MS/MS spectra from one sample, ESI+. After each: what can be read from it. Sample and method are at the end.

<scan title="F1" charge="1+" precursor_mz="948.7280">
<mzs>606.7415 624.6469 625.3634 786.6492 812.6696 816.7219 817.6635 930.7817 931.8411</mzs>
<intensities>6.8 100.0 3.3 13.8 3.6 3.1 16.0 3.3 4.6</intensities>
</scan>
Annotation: Tentatively the lipid Hex2Cer 40:0;O2 (C52H101NO13, [M+H]+). A better scan would help confirm this. Eluted at 54.6 min.
Peaks: m/z 786.6492 C45H88NO9+

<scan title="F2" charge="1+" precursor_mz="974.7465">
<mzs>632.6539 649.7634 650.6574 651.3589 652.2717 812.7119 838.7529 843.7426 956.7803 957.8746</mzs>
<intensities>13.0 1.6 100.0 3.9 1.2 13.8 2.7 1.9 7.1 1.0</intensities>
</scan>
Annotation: Tentatively the lipid Hex2Cer 42:1;O2 (C54H103NO13, [M+H]+). A better scan would help confirm this. Eluted at 53.8 min.
Peaks: m/z 812.7119 C52H94NO5+

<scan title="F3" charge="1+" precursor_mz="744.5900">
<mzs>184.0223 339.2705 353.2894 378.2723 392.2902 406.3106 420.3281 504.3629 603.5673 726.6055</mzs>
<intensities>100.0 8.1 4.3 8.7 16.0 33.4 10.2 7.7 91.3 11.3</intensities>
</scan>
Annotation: Tentative composition C42H83NO7P+. A better scan would help confirm this. Eluted at 55.3 min.
Peaks: m/z 339.2705 C24H35O+; m/z 378.2723 C19H41NO4P+; m/z 603.5673 C40H75O3+

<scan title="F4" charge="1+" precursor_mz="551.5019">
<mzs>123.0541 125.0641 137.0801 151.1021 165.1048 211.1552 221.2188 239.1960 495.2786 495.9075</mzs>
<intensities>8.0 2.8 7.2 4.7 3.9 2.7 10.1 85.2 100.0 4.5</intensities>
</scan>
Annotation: Ion formula C35H67O4+; adduct and structure open. A better scan would help confirm this. Some main peaks are unassigned, so the spectrum may be mixed. Eluted at 53.5 min.

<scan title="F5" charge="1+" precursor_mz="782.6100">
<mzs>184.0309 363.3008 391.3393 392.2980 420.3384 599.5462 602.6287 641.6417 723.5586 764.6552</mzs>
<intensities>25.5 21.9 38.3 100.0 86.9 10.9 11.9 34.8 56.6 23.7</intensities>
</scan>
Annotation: Tentative composition C45H85NO7P+. A better scan would help confirm this. Eluted at 55.0 min.

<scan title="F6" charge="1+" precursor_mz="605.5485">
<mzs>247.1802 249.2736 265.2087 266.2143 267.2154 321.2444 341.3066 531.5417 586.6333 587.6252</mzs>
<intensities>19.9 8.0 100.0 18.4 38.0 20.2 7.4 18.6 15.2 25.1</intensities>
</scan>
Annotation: Tentative composition C39H73O4+. A better scan would help confirm this. Eluted at 55.4 min.

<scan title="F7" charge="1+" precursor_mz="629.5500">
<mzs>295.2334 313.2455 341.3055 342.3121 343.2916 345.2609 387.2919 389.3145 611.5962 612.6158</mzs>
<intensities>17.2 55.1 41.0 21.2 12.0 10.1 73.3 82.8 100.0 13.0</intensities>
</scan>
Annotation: Ion formula C41H73O4+; adduct and structure open. A better scan would help confirm this. Some main peaks are unassigned, so the spectrum may be mixed. Eluted at 53.7 min.

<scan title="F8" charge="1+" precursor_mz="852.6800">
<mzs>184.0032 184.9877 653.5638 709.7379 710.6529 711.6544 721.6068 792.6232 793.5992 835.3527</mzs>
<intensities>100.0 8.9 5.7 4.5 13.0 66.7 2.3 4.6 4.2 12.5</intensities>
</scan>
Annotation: Tentative composition C50H95NO7P+. Eluted at 55.1 min.
Peaks: m/z 710.6529 C44H89NO3P+; m/z 792.6232 C47H87NO6P+

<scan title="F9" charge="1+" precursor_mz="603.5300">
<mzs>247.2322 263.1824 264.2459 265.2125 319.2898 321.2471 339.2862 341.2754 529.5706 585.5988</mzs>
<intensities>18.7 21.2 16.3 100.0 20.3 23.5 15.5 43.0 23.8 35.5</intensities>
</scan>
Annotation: Ion formula C39H71O4+; adduct and structure open. A better scan would help confirm this. Some main peaks are unassigned, so the spectrum may be mixed. Eluted at 54.9 min.

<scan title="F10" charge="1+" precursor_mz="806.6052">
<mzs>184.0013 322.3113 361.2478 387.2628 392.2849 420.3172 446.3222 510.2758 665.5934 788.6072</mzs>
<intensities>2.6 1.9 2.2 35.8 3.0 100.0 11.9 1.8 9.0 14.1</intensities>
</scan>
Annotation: Ion formula C47H85NO7P+; adduct and structure open. Class: Glycerophospholipids. A better scan would help confirm this. Eluted at 53.8 min.
Peaks: m/z 387.2628 C21H40O4P+

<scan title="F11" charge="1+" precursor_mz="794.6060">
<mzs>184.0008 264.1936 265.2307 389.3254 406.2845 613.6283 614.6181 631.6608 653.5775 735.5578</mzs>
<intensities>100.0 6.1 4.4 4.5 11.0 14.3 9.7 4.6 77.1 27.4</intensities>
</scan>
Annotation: Tentative composition C46H85NO7P+. Class: Glycerophospholipids. Eluted at 54.7 min.
Peaks: m/z 264.1936 C16H26NO2+; m/z 613.6283 C43H81O+; m/z 614.6181 C42H80NO+

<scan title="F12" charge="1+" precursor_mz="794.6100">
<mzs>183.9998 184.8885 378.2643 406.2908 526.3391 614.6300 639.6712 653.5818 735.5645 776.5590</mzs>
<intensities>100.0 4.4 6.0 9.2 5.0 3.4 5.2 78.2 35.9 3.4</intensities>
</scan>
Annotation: Tentative composition C46H85NO7P+. Class: Glycerophospholipids. Eluted at 53.6 min.
Peaks: m/z 183.9998 C3H7NO6P+; m/z 378.2643 C22H36NO4+; m/z 653.5818 C44H77O3+; m/z 735.5645 C44H80O6P+

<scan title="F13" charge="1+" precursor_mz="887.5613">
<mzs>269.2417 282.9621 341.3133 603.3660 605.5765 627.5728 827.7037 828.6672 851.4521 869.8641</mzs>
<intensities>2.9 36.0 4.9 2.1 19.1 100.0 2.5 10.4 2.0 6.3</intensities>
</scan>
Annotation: Tentatively the lipid PI 38:4 (C47H83O13P, [M+H]+). A better scan would help confirm this. Eluted at 54.9 min.
Peaks: m/z 627.5728 C42H75O3+

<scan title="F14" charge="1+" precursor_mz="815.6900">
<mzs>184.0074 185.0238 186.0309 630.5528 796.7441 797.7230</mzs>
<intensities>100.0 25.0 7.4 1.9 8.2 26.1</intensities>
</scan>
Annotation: Tentative composition C51H92NO6+. The selected precursor is its M+1 isotope peak. Eluted at 53.7 min.

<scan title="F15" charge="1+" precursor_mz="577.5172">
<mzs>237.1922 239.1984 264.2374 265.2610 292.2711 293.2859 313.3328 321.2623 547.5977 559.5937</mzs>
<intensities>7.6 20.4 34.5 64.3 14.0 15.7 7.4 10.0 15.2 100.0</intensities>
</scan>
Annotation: Tentative composition C37H69O4+. A better scan would help confirm this. Some main peaks are unassigned, so the spectrum may be mixed. Eluted at 54.8 min.

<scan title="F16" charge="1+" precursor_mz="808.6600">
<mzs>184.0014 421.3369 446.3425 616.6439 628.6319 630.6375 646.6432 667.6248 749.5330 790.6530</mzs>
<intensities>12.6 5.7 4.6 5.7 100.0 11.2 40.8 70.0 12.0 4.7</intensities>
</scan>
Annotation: Probably HexCer 42:3;O2, C48H89NO8, as [M+H]+. A better scan would help confirm this. Eluted at 54.3 min.
Peaks: m/z 446.3425 C24H48NO6+; m/z 616.6439 C42H82NO+; m/z 628.6319 C43H82NO+; m/z 646.6432 C43H84NO2+; m/z 667.6248 C42H83O5+; m/z 790.6530 C48H88NO7+

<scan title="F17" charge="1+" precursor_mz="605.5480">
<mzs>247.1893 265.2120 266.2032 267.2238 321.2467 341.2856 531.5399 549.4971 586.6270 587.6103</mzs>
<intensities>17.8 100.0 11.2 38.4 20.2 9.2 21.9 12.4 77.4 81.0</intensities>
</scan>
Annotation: Ion formula C39H73O4+; adduct and structure open. A better scan would help confirm this. Some main peaks are unassigned, so the spectrum may be mixed. Eluted at 54.4 min.

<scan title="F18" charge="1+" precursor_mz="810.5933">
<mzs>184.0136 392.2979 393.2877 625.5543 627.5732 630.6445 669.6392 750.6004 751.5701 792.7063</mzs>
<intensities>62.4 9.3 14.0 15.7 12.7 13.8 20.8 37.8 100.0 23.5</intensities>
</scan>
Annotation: Tentative composition C46H85NO8P+. A better scan would help confirm this. Eluted at 55.0 min.
Peaks: m/z 625.5543 C42H73O3+; m/z 627.5732 C42H75O3+; m/z 751.5701 C44H80O7P+

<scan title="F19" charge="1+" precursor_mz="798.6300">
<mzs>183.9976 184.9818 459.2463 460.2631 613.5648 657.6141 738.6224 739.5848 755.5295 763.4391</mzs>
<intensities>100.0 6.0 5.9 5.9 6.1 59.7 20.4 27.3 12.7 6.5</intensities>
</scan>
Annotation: Tentatively the lipid PE O-39:0 (C44H90NO7P, [M+Na]+). Another ion of the same compound would help confirm this. Eluted at 54.5 min.
Peaks: m/z 183.9976 CH8NNaO6P+; m/z 184.9818 CH7NaO7P+; m/z 459.2463 C21H41NaO7P+; m/z 657.6141 C42H82NaO3+

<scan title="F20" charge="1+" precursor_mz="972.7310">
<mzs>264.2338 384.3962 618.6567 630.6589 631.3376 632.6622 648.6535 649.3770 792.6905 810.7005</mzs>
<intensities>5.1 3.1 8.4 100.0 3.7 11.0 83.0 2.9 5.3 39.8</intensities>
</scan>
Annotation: Likely formula C54H101NO13 ([M+H]+, ion C54H102NO13+). Class: Sphingolipids. A better scan would help confirm this. Eluted at 55.5 min.
Peaks: m/z 264.2338 C17H30NO+; m/z 618.6567 C42H84NO+; m/z 630.6589 C43H84NO+; m/z 810.7005 C52H92NO5+

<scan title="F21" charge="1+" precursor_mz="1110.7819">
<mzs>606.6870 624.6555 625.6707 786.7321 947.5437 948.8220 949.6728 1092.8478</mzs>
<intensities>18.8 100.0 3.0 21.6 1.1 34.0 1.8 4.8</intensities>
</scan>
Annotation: [M+H]+ of C58H111NO18; a weak lead is CCCCCCCCCCCCCCCCCCCCCC(=O)NC(COC1OC(COC2OC(CO)C(OC3OC(CO)C(O)C(O)C3O)C(O)C2O)C(O)C(O)C1O)C(O)CCCCCCCCCCCCCCC or something close to it. A better scan would help confirm this. Eluted at 53.7 min.
Peaks: m/z 786.7321 C51H96NO4+
Candidates for C58H111NO18 [M+H]+, with the chance of each: 0.21 CCCCCCCCCCCCCCCCCCCCCC(=O)NC(COC1OC(COC2OC(CO)C(OC3OC(CO)C(O)C(O)C3O)C(O)C2O)C(O)C(O)C1O)C(O)CCCCCCCCCCCCCCC; 0.11 Gb3Cer d18:0/22:0, CCCCCCCCCCCCCCCCCCCCCC(=O)NC(COC1OC(CO)C(OC2OC(CO)C(OC3OC(CO)C(O)C(O)C3O)C(O)C2O)C(O)C1O)C(O)CCCCCCCCCCCCCCC; 0.03 iGb3Cer d18:0/22:0, CCCCCCCCCCCCCCCCCCCCCC(=O)NC(COC1OC(CO)C(OC2OC(CO)C(O)C(OC3OC(CO)C(O)C(O)C3O)C2O)C(O)C1O)C(O)CCCCCCCCCCCCCCC; 0.65 not listed

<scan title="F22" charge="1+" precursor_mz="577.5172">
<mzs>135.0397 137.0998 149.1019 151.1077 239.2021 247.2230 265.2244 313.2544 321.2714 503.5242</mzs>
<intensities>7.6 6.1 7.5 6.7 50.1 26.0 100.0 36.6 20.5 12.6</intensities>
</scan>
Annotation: Ion formula C37H69O4+; adduct and structure open. A better scan would help confirm this. Eluted at 53.6 min.

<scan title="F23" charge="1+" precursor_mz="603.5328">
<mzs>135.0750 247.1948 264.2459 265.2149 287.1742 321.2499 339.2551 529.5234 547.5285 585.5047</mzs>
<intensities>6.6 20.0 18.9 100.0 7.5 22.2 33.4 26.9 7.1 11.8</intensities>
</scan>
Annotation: Tentative composition C39H71O4+. Eluted at 53.5 min.
Peaks: m/z 265.2149 C17H29O2+; m/z 339.2551 C20H35O4+

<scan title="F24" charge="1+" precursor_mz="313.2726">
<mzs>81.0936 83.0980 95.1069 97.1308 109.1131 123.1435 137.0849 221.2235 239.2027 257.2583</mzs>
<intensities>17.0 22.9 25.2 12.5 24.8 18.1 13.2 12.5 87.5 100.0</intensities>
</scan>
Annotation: Tentative composition C19H37O3+. A better scan would help confirm this. Some main peaks are unassigned, so the spectrum may be mixed. Eluted at 53.5 min.

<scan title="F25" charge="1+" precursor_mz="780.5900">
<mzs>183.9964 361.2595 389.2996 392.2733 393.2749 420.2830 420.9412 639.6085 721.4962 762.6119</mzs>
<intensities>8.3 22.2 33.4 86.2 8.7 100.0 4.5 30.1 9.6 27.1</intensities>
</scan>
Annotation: Tentative composition C45H83NO7P+. A better scan would help confirm this. Eluted at 55.5 min.
Peaks: m/z 639.6085 C44H79O2+

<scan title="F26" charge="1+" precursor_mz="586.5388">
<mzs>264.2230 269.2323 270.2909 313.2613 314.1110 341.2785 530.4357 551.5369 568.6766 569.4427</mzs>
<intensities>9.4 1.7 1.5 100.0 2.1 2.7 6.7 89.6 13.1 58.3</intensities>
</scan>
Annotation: Ion formula C35H72NO5+; adduct and structure open. A better scan would help confirm this. Some main peaks are unassigned, so the spectrum may be mixed. Eluted at 53.5 min.

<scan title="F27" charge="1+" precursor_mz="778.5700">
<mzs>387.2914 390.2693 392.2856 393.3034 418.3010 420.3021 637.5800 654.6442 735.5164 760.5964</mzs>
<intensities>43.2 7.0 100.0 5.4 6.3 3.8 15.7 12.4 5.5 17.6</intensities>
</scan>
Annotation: Tentative composition C45H81NO7P+. Class: Glycerophospholipids. A better scan would help confirm this. Eluted at 54.5 min.

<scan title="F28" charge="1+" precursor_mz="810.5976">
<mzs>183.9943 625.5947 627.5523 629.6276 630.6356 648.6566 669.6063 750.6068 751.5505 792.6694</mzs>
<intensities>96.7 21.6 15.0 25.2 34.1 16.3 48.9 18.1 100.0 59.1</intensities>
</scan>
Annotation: Tentatively the lipid PC 38:4 (C46H84NO8P, [M+H]+). Eluted at 53.8 min.
Peaks: m/z 625.5947 C43H77O2+; m/z 629.6276 C43H81O2+

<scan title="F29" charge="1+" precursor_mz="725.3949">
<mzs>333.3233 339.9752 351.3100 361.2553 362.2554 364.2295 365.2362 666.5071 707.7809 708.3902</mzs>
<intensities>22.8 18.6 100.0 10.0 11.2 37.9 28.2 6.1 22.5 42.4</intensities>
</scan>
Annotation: Unknown. Eluted at 54.1 min.

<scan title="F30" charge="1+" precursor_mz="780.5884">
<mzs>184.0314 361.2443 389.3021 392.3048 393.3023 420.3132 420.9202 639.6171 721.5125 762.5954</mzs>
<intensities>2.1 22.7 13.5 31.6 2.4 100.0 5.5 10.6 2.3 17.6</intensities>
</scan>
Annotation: Likely formula C45H82NO7P ([M+H]+, ion C45H83NO7P+). Class: Glycerophospholipids. A better scan would help confirm this. Eluted at 54.3 min.
Peaks: m/z 389.3021 C25H41O3+; m/z 420.3132 C25H42NO4+

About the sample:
Organism: Homo sapiens
Mass spectrometer: LTQ Orbitrap Velos
Preparation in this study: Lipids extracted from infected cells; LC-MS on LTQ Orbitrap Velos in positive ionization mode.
Strain: 2B4
Treatment: mock infection
Time: 60 h post-infection
Dose: MOI 5
Method: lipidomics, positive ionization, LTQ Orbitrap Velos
Material: cells
Data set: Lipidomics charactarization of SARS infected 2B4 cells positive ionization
Keywords: proteomics
